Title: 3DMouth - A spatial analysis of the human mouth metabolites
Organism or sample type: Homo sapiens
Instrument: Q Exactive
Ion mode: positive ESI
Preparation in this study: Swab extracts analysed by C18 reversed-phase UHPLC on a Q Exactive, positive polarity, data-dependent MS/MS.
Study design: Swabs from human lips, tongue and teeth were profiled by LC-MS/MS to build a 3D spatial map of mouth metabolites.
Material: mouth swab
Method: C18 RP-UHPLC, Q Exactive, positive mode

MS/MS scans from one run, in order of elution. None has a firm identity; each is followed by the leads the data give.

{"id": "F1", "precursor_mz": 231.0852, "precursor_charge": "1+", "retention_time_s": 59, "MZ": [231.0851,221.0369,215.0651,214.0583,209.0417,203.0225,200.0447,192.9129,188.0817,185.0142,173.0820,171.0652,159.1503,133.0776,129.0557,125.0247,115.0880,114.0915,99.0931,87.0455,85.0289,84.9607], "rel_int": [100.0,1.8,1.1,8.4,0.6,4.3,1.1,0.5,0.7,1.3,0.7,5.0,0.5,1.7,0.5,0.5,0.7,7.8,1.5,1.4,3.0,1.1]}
Likely formula C9H12N4O2 ([M+Na]+, ion C9H12N4NaO2+). This scan alone may not settle the call.

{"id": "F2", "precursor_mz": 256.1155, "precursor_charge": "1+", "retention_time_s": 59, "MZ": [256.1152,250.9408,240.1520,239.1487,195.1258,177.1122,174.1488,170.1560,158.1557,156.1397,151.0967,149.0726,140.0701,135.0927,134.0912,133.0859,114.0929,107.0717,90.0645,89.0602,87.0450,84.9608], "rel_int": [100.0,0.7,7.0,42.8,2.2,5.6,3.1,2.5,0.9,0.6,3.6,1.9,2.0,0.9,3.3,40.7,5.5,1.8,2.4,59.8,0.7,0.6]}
Likely formula C10H19NO5 ([M+Na]+, ion C10H19NNaO5+). This scan alone may not settle the call.

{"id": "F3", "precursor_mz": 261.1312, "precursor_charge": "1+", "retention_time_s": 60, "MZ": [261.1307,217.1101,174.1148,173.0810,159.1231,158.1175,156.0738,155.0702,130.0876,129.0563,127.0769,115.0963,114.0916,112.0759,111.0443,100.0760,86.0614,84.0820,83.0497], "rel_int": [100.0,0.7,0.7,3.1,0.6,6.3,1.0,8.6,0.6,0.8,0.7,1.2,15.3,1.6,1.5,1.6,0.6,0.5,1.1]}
Composition C10H22NaO6+; not identified further. Another ion of the same compound would help confirm this.

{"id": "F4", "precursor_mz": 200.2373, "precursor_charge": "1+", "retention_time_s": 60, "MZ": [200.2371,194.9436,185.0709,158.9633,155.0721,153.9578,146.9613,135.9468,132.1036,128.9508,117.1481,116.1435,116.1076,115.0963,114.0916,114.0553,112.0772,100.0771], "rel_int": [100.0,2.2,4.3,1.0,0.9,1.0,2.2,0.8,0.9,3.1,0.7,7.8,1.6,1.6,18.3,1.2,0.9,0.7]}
Tentative composition C13H30N+.

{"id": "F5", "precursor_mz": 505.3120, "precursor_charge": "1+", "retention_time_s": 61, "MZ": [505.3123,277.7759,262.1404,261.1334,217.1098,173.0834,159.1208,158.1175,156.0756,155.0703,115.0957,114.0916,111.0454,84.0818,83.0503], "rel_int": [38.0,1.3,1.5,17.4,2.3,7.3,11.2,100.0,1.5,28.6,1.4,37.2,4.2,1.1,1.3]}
Tentative composition C24H45N2O9+.

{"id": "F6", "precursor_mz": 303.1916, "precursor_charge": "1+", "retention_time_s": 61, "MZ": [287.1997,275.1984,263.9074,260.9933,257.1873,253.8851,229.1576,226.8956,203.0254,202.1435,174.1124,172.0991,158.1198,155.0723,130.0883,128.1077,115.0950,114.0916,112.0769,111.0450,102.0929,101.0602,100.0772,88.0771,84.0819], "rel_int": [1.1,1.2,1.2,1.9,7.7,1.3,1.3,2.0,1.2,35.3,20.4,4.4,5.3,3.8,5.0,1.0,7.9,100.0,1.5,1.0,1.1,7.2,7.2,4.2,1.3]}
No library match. Tentative formulas, best first: C14H27N2O5+ 0.76. Top candidate: [M+H]+ of C14H26N2O5. Small ions: 158.1198 C8H16NO2+.

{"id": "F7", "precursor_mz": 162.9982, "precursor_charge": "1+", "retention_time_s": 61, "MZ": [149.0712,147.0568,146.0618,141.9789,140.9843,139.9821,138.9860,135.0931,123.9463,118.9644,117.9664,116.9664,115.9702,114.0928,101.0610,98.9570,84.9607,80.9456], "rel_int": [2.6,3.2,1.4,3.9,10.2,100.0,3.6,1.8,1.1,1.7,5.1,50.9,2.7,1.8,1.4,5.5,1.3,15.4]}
Likely inorganic or metal-containing ion.

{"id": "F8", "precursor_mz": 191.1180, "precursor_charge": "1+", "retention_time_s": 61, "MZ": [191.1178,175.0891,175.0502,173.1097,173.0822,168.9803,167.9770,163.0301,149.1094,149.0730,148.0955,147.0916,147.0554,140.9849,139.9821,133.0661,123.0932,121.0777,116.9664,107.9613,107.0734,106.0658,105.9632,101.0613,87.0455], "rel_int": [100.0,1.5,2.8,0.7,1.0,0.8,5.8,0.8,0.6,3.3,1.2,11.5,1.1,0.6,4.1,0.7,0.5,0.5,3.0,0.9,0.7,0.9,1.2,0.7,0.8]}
Tentative composition C11H15N2O+. This scan alone may not settle the call.

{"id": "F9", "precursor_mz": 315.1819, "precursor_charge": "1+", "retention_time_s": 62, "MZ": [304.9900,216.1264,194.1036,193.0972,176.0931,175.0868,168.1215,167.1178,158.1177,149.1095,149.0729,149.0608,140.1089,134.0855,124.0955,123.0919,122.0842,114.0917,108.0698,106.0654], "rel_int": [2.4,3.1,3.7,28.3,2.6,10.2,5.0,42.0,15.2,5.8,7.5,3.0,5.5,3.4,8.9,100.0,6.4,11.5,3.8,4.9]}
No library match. Tentative formulas, best first: C17H23N4O2+ 0.37.

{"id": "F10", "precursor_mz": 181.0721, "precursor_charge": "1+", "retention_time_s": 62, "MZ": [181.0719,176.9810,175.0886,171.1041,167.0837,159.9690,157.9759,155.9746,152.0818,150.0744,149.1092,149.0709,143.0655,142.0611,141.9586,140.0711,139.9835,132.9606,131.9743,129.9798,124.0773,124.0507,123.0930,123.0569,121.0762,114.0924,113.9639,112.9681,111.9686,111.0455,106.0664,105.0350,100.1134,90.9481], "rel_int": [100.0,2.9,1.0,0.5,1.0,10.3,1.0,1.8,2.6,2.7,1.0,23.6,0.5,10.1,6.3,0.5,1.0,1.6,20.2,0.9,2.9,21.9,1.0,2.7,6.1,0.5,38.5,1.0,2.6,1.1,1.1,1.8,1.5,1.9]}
Composition C7H9N4O2+; not identified further.

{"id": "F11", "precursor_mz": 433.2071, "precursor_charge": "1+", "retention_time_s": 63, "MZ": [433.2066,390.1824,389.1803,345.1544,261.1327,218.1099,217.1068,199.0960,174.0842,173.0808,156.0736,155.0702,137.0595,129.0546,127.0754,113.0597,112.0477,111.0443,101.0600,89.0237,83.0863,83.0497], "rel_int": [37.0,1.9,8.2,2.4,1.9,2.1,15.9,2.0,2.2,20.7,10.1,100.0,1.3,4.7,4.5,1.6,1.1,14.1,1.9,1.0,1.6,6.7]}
Tentatively 1,4,7,14,17,20-hexaoxacyclohexacosane-8,13,21,26-tetrone, O=C1CCCCC(=O)OCCOCCOC(=O)CCCCC(=O)OCCOCCO1 (C20H32O10, [M+H]+).
Structure candidates for C20H32O10 [M+H]+, most likely first: 1,4,7,14,17,20-hexaoxacyclohexacosane-8,13,21,26-tetrone, O=C1CCCCC(=O)OCCOCCOC(=O)CCCCC(=O)OCCOCCO1 (0.67) | not listed (0.33)

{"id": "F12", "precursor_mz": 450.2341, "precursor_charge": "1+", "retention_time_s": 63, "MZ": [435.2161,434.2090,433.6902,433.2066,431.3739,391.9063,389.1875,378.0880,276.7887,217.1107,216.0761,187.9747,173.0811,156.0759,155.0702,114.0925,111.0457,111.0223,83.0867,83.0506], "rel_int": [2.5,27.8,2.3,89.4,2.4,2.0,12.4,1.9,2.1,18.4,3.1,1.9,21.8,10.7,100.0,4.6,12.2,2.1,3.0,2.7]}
[M+NH4]+ of C20H32O10, probably 1,4,7,14,17,20-hexaoxacyclohexacosane-8,13,21,26-tetrone, O=C1CCCCC(=O)OCCOCCOC(=O)CCCCC(=O)OCCOCCO1.
Structure candidates for C20H32O10 [M+NH4]+, most likely first: 1,4,7,14,17,20-hexaoxacyclohexacosane-8,13,21,26-tetrone, O=C1CCCCC(=O)OCCOCCOC(=O)CCCCC(=O)OCCOCCO1 (0.73) | not listed (0.27)

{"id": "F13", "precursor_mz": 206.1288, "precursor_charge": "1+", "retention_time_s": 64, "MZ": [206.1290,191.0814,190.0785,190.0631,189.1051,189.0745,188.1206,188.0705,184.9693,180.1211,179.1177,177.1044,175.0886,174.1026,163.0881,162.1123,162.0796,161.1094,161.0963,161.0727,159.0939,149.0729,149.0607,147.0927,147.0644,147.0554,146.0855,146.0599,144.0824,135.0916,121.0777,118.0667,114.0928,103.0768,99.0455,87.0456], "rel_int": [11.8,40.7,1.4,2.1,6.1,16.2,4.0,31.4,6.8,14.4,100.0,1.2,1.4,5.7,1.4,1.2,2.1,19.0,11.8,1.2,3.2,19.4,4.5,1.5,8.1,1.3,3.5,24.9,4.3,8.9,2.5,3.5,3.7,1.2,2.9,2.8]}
Tentative composition C11H16N3O+.

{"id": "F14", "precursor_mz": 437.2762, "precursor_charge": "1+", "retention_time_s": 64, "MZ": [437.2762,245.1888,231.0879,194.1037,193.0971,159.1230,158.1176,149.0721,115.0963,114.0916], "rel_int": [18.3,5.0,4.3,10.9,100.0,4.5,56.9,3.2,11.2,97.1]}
Tentative composition C22H37N4O5+.

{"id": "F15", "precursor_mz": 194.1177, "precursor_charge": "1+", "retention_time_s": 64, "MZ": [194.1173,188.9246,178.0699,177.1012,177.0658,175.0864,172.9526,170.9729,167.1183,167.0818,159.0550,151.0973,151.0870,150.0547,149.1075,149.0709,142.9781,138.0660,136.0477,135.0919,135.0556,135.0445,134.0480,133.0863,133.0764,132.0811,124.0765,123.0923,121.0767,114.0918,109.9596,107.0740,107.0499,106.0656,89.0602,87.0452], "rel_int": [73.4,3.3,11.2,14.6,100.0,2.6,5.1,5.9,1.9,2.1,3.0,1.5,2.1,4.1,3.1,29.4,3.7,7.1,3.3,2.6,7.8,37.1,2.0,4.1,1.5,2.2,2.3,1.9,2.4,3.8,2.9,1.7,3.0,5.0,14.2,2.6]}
Fragment formulas: 135.0445 C8H7O2+, 106.0656 C7H8N+. Composition C11H16NO2+; not identified further. Much of the strong signal is not assigned to this ion.

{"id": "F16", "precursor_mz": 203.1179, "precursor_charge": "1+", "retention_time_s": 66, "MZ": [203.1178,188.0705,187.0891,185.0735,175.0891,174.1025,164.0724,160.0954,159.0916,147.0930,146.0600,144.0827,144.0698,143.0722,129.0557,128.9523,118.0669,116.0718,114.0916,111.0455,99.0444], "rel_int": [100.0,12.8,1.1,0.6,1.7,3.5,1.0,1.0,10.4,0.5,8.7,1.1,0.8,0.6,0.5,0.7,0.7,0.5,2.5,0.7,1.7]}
Composition C12H15N2O+; not identified further. This scan alone may not settle the call.
